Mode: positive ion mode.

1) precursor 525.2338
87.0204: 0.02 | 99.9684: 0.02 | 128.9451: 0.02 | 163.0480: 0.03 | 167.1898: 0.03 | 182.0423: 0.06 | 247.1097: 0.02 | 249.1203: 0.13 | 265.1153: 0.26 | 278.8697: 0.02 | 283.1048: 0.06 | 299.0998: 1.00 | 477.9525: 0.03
Candidate ion formulas, none certain: C23H39N2NaO8P+ (score 0.70, explains 83%). Top candidate: [M+Na]+ of C23H39N2O8P. If C23H39N2NaO8P+: peaks explained: 265.1153 C11H18N2NaO4+, 249.1203 C11H18N2NaO3+, 182.0423 C6H9NNaO4+. tR 99 s.

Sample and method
Instrument: Q Exactive
Study design: Stromatolite substrate cores from an intertidal barrage pool were sampled in triplicate at flagged sites over two days, with a few samples from a second site. The study profiles metabolites by depth in the core and by pool region, paired with water DOM samples.
Run type: blank
Method: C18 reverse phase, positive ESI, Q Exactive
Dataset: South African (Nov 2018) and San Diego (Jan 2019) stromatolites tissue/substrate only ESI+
